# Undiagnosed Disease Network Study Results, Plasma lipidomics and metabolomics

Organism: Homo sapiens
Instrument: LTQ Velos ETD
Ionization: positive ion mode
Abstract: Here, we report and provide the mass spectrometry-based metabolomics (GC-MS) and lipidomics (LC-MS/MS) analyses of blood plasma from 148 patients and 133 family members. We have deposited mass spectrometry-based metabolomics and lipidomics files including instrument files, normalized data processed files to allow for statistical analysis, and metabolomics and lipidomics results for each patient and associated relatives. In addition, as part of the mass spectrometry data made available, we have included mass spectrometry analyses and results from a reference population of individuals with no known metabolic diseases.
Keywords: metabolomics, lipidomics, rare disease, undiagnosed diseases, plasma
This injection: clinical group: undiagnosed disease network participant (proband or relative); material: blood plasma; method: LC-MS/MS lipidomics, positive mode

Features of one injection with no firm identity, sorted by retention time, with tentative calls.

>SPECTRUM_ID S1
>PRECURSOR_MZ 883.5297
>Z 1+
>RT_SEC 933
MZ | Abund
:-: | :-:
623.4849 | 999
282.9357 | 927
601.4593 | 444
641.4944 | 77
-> Best ion formula, uncertain: C47H80O13P+. A better scan would help confirm this.

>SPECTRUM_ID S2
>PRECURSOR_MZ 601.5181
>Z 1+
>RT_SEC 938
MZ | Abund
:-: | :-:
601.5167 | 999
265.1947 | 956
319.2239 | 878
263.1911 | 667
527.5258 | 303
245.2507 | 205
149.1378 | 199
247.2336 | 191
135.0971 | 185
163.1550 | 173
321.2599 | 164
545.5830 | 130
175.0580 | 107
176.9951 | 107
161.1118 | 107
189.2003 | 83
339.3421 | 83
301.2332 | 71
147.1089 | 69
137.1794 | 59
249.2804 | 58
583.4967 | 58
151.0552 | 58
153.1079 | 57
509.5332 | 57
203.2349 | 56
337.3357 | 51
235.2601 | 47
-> Best ion formula, uncertain: C39H69O4+. A better scan would help confirm this.

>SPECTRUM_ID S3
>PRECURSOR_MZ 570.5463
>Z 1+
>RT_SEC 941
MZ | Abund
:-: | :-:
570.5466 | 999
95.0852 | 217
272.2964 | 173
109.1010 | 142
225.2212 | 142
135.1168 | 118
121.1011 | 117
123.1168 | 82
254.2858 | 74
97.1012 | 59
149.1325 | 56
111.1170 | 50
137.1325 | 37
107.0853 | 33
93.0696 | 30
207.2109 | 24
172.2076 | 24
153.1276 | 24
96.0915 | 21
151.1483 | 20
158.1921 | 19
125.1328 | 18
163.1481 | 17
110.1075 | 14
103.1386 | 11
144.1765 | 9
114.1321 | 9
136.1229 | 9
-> Fragments with one fitting formula: 163.1481 C12H19+, 153.1276 C10H17O+, 151.1483 C11H19+, 149.1325 C11H17+, 137.1325 C10H17+, 135.1168 C10H15+, 125.1328 C9H17+, 123.1168 C9H15+, 121.1011 C9H13+, 111.1170 C8H15+, 109.1010 C8H13+, 107.0853 C8H11+, 97.1012 C7H13+, 95.0852 C7H11+, 93.0696 C7H9+. No formula scored well. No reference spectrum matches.

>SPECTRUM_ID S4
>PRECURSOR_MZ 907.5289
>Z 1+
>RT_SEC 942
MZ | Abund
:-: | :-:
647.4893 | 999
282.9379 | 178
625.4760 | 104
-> C47H81NaO13P+; most likely C47H81O13P as [M+Na]+. No structure assigned. A better scan would help confirm this.
Peak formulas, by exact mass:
  625.4760 C40H66O3P+
  647.4893 C39H67O7+

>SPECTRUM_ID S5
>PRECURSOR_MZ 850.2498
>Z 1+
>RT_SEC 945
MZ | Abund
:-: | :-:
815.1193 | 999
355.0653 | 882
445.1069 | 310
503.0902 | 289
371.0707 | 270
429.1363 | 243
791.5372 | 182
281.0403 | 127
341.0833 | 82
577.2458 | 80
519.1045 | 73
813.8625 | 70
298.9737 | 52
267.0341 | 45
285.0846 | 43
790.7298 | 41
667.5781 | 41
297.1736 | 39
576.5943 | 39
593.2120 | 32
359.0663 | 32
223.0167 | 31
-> Likely siloxane background ion. A better scan would help confirm this.

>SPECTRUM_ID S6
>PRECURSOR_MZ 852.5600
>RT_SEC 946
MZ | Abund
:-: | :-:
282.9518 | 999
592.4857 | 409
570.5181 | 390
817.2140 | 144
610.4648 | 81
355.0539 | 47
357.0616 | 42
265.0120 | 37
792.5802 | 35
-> Best ion formula, uncertain: C48H79NNaO10+. This ion alone may not settle the call. Much of the strong signal is not assigned to this ion.

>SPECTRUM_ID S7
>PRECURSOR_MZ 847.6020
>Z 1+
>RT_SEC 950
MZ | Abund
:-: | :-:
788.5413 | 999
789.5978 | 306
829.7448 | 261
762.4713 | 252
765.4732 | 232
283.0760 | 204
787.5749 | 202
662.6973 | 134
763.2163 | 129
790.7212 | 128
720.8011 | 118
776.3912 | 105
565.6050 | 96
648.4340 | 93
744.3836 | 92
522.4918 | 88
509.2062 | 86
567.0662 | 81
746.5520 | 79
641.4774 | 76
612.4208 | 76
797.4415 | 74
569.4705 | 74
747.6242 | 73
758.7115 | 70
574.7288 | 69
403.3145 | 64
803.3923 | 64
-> Best ion formula, uncertain: C48H83N2O10+.

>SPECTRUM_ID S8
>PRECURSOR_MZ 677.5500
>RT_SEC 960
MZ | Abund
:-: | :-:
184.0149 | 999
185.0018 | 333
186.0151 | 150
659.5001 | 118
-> Likely inorganic or metal-containing ion. A better scan would help confirm this.

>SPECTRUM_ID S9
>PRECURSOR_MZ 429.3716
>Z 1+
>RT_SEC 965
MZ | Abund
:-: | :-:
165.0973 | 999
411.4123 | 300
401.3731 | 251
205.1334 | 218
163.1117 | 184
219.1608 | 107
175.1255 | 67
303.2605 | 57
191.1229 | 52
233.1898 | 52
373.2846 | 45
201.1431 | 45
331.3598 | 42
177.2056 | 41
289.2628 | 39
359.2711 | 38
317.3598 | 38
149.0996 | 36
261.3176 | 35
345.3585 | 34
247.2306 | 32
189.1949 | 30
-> The ion is C29H49O2+. A better scan would help confirm this. Much of the strong signal is not assigned to this ion.

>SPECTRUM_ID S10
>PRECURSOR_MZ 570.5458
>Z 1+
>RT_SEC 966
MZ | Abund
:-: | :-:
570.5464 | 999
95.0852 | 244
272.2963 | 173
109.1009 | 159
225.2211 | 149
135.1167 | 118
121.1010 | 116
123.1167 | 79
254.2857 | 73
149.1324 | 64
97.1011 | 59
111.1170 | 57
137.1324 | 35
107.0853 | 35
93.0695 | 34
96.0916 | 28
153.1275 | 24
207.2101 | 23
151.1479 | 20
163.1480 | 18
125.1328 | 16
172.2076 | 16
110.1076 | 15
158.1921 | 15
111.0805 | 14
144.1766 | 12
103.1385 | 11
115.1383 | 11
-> Fragments with one fitting formula: 163.1480 C12H19+, 153.1275 C10H17O+, 151.1479 C11H19+, 149.1324 C11H17+, 137.1324 C10H17+, 135.1167 C10H15+, 125.1328 C9H17+, 123.1167 C9H15+, 121.1010 C9H13+, 111.1170 C8H15+, 111.0805 C7H11O+, 109.1009 C8H13+, 107.0853 C8H11+, 97.1011 C7H13+, 95.0852 C7H11+, 93.0695 C7H9+. No formula scored well. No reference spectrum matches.

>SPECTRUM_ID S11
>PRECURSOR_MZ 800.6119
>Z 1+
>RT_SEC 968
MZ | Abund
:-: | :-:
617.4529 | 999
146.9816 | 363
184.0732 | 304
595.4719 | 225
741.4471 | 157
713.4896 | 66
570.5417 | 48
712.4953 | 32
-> C45H87NO8P+; most likely C45H86NO8P as [M+H]+. No structure assigned. A better scan would help confirm this.
Peak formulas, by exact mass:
  184.0732 C5H15NO4P+
  595.4719 C35H66NO4P+•
  617.4529 C34H66O7P+

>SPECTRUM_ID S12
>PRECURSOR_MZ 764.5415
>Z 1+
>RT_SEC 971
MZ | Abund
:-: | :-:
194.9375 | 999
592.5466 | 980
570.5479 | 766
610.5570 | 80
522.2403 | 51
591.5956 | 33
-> Best ion formula, uncertain: C40H79NO10P+. A better scan would help confirm this.

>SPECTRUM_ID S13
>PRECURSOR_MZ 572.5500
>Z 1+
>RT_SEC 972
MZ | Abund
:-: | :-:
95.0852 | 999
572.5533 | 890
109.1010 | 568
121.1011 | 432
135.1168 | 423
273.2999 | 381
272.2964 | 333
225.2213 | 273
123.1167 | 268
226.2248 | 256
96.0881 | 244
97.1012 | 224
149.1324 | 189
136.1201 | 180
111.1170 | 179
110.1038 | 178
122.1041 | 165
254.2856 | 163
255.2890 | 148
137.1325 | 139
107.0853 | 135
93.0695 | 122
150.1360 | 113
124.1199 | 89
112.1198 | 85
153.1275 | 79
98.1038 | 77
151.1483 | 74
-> Fragments with one fitting formula: 153.1275 C10H17O+, 151.1483 C11H19+, 149.1324 C11H17+, 137.1325 C10H17+, 135.1168 C10H15+, 123.1167 C9H15+, 121.1011 C9H13+, 111.1170 C8H15+, 109.1010 C8H13+, 107.0853 C8H11+, 97.1012 C7H13+, 95.0852 C7H11+, 93.0695 C7H9+. No formula scored well. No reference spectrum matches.

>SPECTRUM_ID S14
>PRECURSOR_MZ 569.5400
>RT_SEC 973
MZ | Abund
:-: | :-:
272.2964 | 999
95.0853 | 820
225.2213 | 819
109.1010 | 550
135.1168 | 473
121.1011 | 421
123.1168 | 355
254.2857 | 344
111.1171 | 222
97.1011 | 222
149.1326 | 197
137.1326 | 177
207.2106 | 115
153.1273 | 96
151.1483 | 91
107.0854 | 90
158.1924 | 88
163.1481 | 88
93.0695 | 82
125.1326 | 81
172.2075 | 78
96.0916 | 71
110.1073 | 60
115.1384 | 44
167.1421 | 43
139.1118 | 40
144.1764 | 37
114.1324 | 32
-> Fragments with one fitting formula: 163.1481 C12H19+, 153.1273 C10H17O+, 151.1483 C11H19+, 149.1326 C11H17+, 137.1326 C10H17+, 135.1168 C10H15+, 125.1326 C9H17+, 123.1168 C9H15+, 121.1011 C9H13+, 111.1171 C8H15+, 109.1010 C8H13+, 107.0854 C8H11+, 97.1011 C7H13+, 95.0853 C7H11+, 93.0695 C7H9+. No formula scored well. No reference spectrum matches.

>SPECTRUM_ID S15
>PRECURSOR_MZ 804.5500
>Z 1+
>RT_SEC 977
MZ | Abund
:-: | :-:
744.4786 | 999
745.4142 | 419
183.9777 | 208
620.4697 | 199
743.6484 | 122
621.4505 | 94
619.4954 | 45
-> Best ion formula, uncertain: C44H80NNaO8P+. Much of the strong signal is not assigned to this ion.
